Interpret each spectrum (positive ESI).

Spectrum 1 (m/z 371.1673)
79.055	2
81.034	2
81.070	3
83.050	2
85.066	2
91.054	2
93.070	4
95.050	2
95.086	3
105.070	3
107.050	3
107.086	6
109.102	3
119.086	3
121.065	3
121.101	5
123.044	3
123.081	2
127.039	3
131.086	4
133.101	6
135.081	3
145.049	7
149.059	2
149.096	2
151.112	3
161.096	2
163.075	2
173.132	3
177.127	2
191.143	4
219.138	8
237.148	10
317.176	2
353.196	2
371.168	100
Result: Small ions: 173.132 C13H17+, 151.112 C10H15O+, 149.096 C10H13O+, 145.049 C6H9O4+, 135.081 C9H11O+, 133.101 C10H13+, 131.086 C10H11+, 127.039 C6H7O3+, 123.081 C8H11O+, 123.044 C7H7O2+, 121.101 C9H13+, 109.102 C8H13+, 107.086 C8H11+, 105.070 C8H9+, 95.086 C7H11+, 93.070 C7H9+, 91.054 C7H7+, 83.050 C5H7O+. Often a marker: 91.054 (benzyl or tropylium); isomers are possible. Candidate ion formulas, none certain: C16H28NaO8+ (score 0.20, explains 83%). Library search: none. CE 27.5.

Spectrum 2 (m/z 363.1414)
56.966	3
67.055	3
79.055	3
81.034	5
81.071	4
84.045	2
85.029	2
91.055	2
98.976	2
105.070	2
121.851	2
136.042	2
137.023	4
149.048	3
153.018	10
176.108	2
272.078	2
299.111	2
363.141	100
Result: Precursor loses C3H9NO2 to 272.078. Small ions: 105.070 C8H9+, 85.029 C4H5O2+, 84.045 C4H6NO+, 81.034 C5H5O+, 79.055 C6H7+. Often a marker: 84.045 (glutamate or glutamine fragment); isomers are possible. Formula: undetermined. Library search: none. CE 27.5.

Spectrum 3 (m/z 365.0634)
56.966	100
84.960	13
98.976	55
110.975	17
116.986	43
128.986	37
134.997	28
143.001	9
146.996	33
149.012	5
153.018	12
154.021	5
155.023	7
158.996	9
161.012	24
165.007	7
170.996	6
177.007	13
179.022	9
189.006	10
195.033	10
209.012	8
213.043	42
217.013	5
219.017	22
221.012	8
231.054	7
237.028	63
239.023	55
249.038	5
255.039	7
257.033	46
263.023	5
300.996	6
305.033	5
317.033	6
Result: Probably not a sample metabolite as such: calcium adduct ion, CaC11H19NO10+. CE 27.5.

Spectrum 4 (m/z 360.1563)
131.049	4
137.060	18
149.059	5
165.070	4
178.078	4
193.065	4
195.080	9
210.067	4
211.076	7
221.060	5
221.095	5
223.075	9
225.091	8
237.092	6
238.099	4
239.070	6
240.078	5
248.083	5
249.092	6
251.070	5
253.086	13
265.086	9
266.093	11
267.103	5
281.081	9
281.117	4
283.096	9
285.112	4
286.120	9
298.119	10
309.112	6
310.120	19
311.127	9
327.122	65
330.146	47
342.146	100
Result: Reads as metal adduct ion. CE 27.5.

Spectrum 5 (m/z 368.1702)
58.066	15	C3H8N+
76.076	5	C3H10NO+
85.029	2
97.065	3
103.055	17	C8H7+
131.049	100	C9H7O+
132.052	2
175.076	5	C11H11O2+
206.118	58	C12H16NO2+
Result: Ion C18H26NO7+, likely [M+H]+ of C18H25NO7; structure open. CE 27.5.
Possible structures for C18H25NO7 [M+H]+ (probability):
0.23 CN(CCOC1OC(CO)C(O)C(O)C1O)C(=O)C=Cc1ccccc1 (in silico)
0.77 not listed

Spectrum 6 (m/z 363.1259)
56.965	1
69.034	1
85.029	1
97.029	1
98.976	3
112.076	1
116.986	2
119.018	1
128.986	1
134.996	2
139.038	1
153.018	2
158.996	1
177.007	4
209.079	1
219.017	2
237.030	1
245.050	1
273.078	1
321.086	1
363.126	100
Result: Small ions: 112.076 C6H10NO+, 97.029 C5H5O2+. Formula: undetermined. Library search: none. CE 27.5.

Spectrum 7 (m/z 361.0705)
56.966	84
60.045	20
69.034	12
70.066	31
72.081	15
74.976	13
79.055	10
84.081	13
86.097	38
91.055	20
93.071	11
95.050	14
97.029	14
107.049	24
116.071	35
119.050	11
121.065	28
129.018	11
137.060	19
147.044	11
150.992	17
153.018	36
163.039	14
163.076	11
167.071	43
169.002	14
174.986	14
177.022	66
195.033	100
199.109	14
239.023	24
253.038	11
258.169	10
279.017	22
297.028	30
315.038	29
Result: Small ions: 121.065 C8H9O+, 116.071 C5H10NO2+, 107.049 C7H7O+. Formula: undetermined. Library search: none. CE 27.5.

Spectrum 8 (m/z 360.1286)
56.966	5
60.045	14
69.034	4
70.058	8
70.066	2
72.081	7
79.055	3
81.070	3
85.029	9	C4H5O2+
86.097	5
89.039	5	C7H5+
91.055	6	C7H7+
95.050	3
97.029	3
103.055	2
107.050	4	C7H7O+
117.034	6	C8H5O+
119.049	3
123.045	4
127.039	3
131.049	3
135.044	18	C8H7O2+
137.060	4
145.029	11	C9H5O2+
147.044	9	C9H7O2+
153.019	7	C7H5O4+
162.056	3
163.039	100	C9H7O3+
165.055	4
175.108	2
180.066	2
181.050	43	C9H9O4+
191.070	4
195.033	3
208.097	4
342.228	6
Result: [M+NH4]+ of C15H18O9; probably Glucocaffeic acid, O=C(O)C=Cc1ccc(OC2OC(CO)C(O)C(O)C2O)c(O)c1 or a near isomer. Likely class: Organooxygen compounds. CE 27.5.
Possible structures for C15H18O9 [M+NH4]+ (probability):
0.21 Glucocaffeic acid, O=C(O)C=Cc1ccc(OC2OC(CO)C(O)C(O)C2O)c(O)c1
0.21 Caffeic acid 3-glucoside, O=C(O)C=Cc1ccc(O)c(OC2OC(CO)C(O)C(O)C2O)c1
0.11 Caffeic acid hexoside, O=C(C=Cc1ccc(O)c(O)c1)OC1OC(CO)C(O)C(O)C1O
0.47 not listed

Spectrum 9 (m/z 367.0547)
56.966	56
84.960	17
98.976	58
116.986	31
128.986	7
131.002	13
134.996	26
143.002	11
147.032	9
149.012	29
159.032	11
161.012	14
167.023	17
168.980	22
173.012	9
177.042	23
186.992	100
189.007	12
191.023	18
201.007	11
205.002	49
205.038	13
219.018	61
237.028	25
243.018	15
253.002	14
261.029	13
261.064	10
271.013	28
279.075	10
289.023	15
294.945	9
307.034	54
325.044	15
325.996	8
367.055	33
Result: Probably not a sample metabolite as such: calcium adduct ion, CaC11H19O11+. CE 27.5.

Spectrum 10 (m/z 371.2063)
55.055	45	C4H7+
58.066	23
69.034	18	C4H5O+
79.055	27	C6H7+
81.071	43	C6H9+
83.050	23	C5H7O+
83.086	29	C6H11+
85.029	18	C4H5O2+
95.086	21	C7H11+
100.112	78
107.049	21	C7H7O+
107.086	42	C8H11+
119.049	20	C8H7O+
121.101	33	C9H13+
123.044	75	C7H7O2+
133.101	63	C10H13+
135.080	18	C9H11O+
143.118	26
147.044	53	C9H7O2+
149.132	25	C11H17+
151.039	100	C8H7O3+
151.112	55	C10H15O+
153.019	21	C7H5O4+
165.054	26	C9H9O3+
167.071	35	C9H11O3+
173.133	55	C13H17+
182.154	30
191.143	68	C13H19O+
209.152	50
210.149	40
219.082	20
219.101	80
225.160	24
289.717	38
339.123	40
353.137	18
Result: Ion formula probably C19H31O7+. CE 27.5.

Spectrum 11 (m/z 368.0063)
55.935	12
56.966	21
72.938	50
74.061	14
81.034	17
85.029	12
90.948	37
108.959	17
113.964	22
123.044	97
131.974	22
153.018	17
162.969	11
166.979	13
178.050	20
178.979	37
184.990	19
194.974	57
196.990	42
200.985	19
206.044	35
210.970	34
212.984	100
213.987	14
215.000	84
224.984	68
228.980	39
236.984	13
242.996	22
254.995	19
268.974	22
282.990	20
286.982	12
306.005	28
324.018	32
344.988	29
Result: Small ions: 123.044 C7H7O2+. Formula: undetermined. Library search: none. CE 27.5.

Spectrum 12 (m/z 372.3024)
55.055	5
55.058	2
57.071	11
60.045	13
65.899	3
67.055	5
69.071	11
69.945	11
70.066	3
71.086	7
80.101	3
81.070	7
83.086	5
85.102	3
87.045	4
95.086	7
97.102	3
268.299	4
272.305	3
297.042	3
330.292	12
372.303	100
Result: Precursor loses C2H2O to 330.292. Small ions: 97.102 C7H13+, 95.086 C7H11+. Formula: undetermined. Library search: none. CE 27.5.

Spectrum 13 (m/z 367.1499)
69.034	4
85.029	11	C4H5O2+
97.029	3
113.060	2
118.065	14	C8H8N+
127.039	2
130.065	5	C9H8N+
132.081	8	C9H10N+
143.074	4
144.081	17	C10H10N+
146.060	48	C9H8NO+
156.081	11	C11H10N+
159.092	4
160.076	4	C10H10NO+
168.080	4
170.060	6	C11H8NO+
178.050	2
184.076	4
188.071	100	C11H10NO2+
202.086	4
203.053	4
205.097	38	C11H13N2O2+
206.044	4
229.098	2
230.081	28	C13H12NO3+
247.108	10	C13H15N2O3+
257.080	2
258.113	2
285.075	4	C16H13O5+
303.086	2
331.130	4	C17H19N2O5+
332.114	6	C17H18NO6+
349.141	2
350.123	15	C17H20NO7+
367.149	6	precursor
Result: Tentatively 1-beta-D-Glucopyranosyl-L-tryptophan, NC(Cc1cn(C2OC(CO)C(O)C(O)C2O)c2ccccc12)C(=O)O or a related isomer (C17H22N2O7, [M+H]+). CE 27.5.
Possible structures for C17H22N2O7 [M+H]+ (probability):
0.29 Tryptophan 2-C-mannoside, NC(Cc1c(C2OC(CO)C(O)C(O)C2O)[nH]c2ccccc12)C(=O)O
0.09 1-beta-D-Glucopyranosyl-L-tryptophan, NC(Cc1cn(C2OC(CO)C(O)C(O)C2O)c2ccccc12)C(=O)O
0.04 NC(Cc1c[nH]c2ccccc12)C(=O)OC1C(O)OC(CO)C(O)C1O
0.58 not listed

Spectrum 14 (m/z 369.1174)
55.055	7	C4H7+
57.034	7	C3H5O+
69.070	10	C5H9+
79.055	11	C6H7+
83.086	6	C6H11+
91.054	6	C7H7+
97.065	100	C6H9O+
100.112	21
107.049	6	C7H7O+
121.029	10	C7H5O2+
123.044	9	C7H7O2+
135.044	8	C8H7O2+
137.023	10	C7H5O3+
137.059	6	C8H9O2+
147.044	9	C9H7O2+
161.059	5	C10H9O2+
163.039	17	C9H7O3+
163.076	20	C10H11O2+
175.039	6	C10H7O3+
191.033	15	C10H7O4+
192.041	7
193.049	21	C10H9O4+
207.066	29	C11H11O4+
207.100	14
215.069	5	C13H11O3+
217.086	7	C13H13O3+
219.101	6	C13H15O3+
225.160	7
233.081	9	C13H13O4+
235.096	31	C13H15O4+
259.097	39	C15H15O4+
261.113	7	C15H17O4+
287.091	10	C16H15O5+
305.103	15
341.064	18
351.112	7
Result: Ion formula probably C17H21O9+. CE 27.5.

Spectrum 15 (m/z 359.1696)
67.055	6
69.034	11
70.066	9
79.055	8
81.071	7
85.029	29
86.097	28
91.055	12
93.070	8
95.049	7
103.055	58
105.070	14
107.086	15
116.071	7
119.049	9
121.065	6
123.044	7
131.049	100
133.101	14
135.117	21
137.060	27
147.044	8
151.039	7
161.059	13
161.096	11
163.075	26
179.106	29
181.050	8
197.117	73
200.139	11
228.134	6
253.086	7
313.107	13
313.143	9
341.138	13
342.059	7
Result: Precursor loses C6H10O5 to 197.117, C6H12O6 to 179.106. Small ions: 137.060 C8H9O2+, 135.117 C10H15+, 133.101 C10H13+, 123.044 C7H7O2+, 121.065 C8H9O+, 116.071 C5H10NO2+, 107.086 C8H11+, 105.070 C8H9+, 103.055 C8H7+, 95.049 C6H7O+, 91.055 C7H7+. Formula: undetermined. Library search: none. CE 27.5.

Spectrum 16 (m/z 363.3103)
55.055	40	C4H7+
56.966	23
57.034	18	C3H5O+
58.066	20
67.055	24	C5H7+
67.997	16
69.034	24	C4H5O+
69.071	32	C5H9+
76.076	27
79.055	30	C6H7+
81.071	90	C6H9+
83.086	14	C6H11+
85.029	19	C4H5O2+
91.055	56	C7H7+
93.070	26	C7H9+
95.086	54	C7H11+
103.054	17	C8H7+
105.070	42	C8H9+
107.049	22	C7H7O+
107.086	27	C8H11+
109.102	41	C8H13+
116.986	20
119.049	31
119.085	17	C9H11+
121.101	24	C9H13+
123.044	22
123.117	22	C9H15+
131.086	20	C10H11+
142.949	15
147.044	100
153.018	51
159.118	18	C12H15+
187.076	18
276.820	16
283.086	18
357.771	16
Result: Ion formula probably C20H43O5+. This spectrum alone may not be enough to confirm it. CE 27.5.
Possible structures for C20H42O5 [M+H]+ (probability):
0.21 3,6,9,12-Tetraoxatetracosan-1-ol, CCCCCCCCCCCCOCCOCCOCCOCCO
0.79 not listed

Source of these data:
Organism listed for the study: Cheniella glauca
Instrument: Q Exactive
Dataset: Reference metabolome of Cheniella glauca, several tissues, redundant spectra removed
